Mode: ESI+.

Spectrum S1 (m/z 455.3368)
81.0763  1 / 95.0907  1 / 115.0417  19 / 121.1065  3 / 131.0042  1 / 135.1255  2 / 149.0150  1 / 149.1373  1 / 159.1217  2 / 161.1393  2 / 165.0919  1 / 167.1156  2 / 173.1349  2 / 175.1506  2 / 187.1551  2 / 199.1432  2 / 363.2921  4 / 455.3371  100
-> Best ion formula, uncertain: C24H48NaO6+. This scan alone may not settle the call. Eluted at 7.3 min.

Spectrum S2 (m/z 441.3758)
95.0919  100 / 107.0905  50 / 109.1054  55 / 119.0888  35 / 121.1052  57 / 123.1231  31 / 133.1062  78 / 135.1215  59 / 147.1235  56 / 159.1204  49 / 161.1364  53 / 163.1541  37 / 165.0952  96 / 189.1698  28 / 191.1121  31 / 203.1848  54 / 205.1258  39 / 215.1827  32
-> The ion is C30H49O2+. Some main peaks are unassigned, so the spectrum may be mixed. Eluted at 7.6 min.

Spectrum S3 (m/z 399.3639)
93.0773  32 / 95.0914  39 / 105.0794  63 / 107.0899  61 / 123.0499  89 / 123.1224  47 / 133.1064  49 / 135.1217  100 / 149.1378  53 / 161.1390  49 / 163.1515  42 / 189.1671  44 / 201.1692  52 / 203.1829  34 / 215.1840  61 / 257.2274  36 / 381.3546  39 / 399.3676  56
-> Best ion formula, uncertain: C28H47O+. This scan alone may not settle the call. Eluted at 7.6 min.

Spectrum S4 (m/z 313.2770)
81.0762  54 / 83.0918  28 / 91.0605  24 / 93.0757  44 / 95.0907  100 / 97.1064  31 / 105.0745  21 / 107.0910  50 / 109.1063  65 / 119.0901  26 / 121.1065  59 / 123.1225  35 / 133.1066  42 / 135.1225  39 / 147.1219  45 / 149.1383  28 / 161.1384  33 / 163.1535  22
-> Best ion formula, uncertain: C19H37O3+. This scan alone may not settle the call. Some main peaks are unassigned, so the spectrum may be mixed. Eluted at 7.7 min.

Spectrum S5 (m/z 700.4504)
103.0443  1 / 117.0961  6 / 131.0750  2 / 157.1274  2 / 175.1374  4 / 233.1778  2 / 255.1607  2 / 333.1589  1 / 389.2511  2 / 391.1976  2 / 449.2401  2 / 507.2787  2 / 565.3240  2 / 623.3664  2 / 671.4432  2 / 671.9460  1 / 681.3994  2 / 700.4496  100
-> Formula: undetermined. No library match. Eluted at 7.9 min.

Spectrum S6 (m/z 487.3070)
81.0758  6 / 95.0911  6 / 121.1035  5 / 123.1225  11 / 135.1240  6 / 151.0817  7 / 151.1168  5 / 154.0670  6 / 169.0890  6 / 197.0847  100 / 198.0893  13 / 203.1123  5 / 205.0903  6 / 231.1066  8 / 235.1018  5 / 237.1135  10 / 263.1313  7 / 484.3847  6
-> The ion is C29H43O6+. This scan alone may not settle the call. Some main peaks are unassigned, so the spectrum may be mixed. Eluted at 8.0 min.

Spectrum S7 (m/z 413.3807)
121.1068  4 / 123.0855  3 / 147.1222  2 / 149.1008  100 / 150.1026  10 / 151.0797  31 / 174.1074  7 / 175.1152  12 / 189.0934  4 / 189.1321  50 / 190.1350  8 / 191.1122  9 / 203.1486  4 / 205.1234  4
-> The ion is C29H49O+. This scan alone may not settle the call. Some main peaks are unassigned, so the spectrum may be mixed. Eluted at 8.0 min.

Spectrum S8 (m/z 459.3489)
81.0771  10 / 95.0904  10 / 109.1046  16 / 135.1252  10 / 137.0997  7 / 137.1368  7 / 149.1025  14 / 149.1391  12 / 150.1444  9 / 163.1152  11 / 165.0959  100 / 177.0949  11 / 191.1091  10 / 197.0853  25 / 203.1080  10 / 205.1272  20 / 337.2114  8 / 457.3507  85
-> The ion is C29H47O4+. This scan alone may not settle the call. Some main peaks are unassigned, so the spectrum may be mixed. Eluted at 8.1 min.

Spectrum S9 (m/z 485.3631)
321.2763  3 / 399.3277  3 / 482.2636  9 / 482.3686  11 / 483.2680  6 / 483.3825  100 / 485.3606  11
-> The ion is C29H50NaO4+. Another ion of the same compound would help confirm this. Some main peaks are unassigned, so the spectrum may be mixed. Eluted at 8.1 min.

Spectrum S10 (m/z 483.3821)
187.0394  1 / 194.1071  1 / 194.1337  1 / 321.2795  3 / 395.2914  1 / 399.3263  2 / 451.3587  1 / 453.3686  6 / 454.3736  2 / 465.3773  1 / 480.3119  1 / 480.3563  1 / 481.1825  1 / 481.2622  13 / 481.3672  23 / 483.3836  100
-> Best ion formula, uncertain: C30H52NaO3+. This scan alone may not settle the call. Eluted at 8.2 min.

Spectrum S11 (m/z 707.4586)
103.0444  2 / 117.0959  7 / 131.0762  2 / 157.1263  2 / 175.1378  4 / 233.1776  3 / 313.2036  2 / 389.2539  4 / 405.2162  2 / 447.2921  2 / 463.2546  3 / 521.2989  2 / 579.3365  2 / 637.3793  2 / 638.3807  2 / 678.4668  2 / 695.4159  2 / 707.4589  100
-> Best ion formula, uncertain: C34H68NaO13+. This scan alone may not settle the call. Eluted at 8.2 min.

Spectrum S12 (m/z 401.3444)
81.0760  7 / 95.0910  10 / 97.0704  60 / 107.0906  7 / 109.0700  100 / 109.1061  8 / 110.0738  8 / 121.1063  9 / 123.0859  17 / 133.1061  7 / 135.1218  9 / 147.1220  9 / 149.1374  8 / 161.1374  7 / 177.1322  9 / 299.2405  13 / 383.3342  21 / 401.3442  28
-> C27H45O2+; most likely C27H44O2 as [M+H]+. No structure assigned. Some main peaks are unassigned, so the spectrum may be mixed. Eluted at 8.2 min.

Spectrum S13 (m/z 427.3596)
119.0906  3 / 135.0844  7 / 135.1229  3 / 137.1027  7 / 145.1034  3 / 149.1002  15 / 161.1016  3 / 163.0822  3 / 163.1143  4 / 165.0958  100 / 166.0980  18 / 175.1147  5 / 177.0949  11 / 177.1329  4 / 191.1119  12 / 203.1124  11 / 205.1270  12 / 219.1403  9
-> The ion is C29H47O2+. This scan alone may not settle the call. Some main peaks are unassigned, so the spectrum may be mixed. Eluted at 8.3 min.

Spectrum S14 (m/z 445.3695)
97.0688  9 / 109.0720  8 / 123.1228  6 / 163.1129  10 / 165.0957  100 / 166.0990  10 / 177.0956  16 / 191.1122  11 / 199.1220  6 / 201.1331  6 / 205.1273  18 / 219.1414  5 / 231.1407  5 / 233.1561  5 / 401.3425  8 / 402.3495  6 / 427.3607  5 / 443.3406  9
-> The ion is C29H49O3+. This scan alone may not settle the call. Some main peaks are unassigned, so the spectrum may be mixed. Eluted at 8.3 min.

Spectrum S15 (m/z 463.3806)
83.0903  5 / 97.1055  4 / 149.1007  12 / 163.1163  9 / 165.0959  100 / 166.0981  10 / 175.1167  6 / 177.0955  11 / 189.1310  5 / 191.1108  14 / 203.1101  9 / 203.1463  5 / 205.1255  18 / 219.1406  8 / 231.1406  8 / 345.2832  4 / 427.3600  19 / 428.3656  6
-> The ion is C29H51O4+. Another ion of the same compound would help confirm this. Some main peaks are unassigned, so the spectrum may be mixed. Eluted at 8.3 min.

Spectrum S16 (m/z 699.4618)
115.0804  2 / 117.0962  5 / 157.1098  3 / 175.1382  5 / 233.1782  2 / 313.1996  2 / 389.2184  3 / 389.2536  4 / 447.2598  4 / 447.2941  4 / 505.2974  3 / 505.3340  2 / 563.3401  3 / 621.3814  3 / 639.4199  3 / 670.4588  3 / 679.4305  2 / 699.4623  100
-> Formula: undetermined. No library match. Eluted at 8.6 min.

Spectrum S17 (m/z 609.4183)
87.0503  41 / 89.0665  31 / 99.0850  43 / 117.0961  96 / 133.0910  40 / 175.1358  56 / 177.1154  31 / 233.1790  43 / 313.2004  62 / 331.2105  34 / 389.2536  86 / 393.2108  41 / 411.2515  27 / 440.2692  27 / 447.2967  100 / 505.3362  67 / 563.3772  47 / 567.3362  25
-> Precursor loses C2H6O to 563.3772. Formula: undetermined. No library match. Eluted at 8.8 min.

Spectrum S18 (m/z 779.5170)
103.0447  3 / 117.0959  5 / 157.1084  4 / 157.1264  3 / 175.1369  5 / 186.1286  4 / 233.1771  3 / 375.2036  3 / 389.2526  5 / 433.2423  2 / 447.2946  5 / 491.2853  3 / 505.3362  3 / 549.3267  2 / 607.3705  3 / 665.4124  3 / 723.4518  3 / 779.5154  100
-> Precursor loses C4H8 to 723.4518. Formula: undetermined. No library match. Eluted at 8.9 min.

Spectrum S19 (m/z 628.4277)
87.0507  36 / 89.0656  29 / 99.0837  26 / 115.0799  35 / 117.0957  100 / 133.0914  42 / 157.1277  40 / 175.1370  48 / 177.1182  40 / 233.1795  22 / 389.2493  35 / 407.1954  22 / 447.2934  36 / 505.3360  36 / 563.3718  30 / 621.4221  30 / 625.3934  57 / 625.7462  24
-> Likely siloxane background ion. This scan alone may not settle the call. Eluted at 9.0 min.

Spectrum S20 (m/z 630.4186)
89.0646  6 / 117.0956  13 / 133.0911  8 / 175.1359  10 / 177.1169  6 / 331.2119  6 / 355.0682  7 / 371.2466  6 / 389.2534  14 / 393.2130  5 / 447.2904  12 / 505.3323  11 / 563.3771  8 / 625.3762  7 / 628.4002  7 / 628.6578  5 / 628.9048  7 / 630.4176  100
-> Likely siloxane background ion. This scan alone may not settle the call. Eluted at 9.0 min.

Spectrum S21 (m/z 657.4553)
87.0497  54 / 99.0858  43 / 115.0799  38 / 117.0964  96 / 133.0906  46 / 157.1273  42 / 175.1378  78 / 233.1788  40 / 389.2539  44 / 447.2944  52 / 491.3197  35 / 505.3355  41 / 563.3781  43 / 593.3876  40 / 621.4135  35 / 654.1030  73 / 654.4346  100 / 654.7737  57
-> Best ion formula, uncertain: C34H66NaO10+. The call may need more than this one scan. Some main peaks are unassigned, so the spectrum may be mixed. Eluted at 9.5 min.

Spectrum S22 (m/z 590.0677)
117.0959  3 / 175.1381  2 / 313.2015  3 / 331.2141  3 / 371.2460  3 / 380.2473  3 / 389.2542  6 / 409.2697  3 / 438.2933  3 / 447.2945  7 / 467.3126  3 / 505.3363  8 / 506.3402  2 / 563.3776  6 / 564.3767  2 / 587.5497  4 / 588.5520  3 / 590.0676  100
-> Likely inorganic or metal-containing ion. This scan alone may not settle the call. Eluted at 10.1 min.

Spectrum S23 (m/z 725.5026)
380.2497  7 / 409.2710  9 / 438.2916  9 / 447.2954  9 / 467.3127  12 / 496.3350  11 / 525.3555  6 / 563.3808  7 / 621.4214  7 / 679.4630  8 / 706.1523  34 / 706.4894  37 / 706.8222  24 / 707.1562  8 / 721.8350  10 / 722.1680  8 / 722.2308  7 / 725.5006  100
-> Precursor loses C2H6O to 679.4630. Formula: undetermined. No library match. Eluted at 11.6 min.

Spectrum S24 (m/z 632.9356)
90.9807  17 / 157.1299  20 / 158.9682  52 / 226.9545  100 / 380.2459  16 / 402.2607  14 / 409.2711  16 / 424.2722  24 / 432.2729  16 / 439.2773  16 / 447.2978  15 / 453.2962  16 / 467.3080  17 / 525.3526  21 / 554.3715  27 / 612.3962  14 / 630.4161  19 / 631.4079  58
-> Likely inorganic or metal-containing ion. This scan alone may not settle the call. Eluted at 11.8 min.

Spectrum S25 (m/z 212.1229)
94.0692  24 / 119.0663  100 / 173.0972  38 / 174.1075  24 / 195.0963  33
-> Best ion formula, uncertain: C10H18N3S+. This scan alone may not settle the call. Eluted at 12.2 min.

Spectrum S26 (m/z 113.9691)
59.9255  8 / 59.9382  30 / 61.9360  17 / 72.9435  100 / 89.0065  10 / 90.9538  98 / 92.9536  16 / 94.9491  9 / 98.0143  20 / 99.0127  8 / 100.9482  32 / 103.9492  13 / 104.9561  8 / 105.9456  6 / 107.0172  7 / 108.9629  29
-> Likely inorganic or metal-containing ion. Eluted at 12.4 min.

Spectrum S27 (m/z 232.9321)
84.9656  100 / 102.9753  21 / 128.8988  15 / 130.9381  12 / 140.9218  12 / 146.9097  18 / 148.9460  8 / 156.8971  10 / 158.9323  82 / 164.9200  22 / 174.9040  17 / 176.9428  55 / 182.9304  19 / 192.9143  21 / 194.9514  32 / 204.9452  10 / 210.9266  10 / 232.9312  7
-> Likely inorganic or metal-containing ion. Eluted at 12.5 min.

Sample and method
Sample origin: Mus musculus
MS platform: impact
Study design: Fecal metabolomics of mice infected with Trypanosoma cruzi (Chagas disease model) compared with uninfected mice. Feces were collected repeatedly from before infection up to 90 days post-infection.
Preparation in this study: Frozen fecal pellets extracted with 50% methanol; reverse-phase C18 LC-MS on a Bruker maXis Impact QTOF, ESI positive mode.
Method: LC-MS C18 positive ESI, maXis Impact
Material: feces
Extract: 50% methanol
Time: day 49 post-infection
Treatment: Trypanosoma cruzi infection (CL+Luc)
Infection phase: post
Latitude and longitude as deposited: 32.84 N, 117.26 W
Health: Chagas disease (infected)
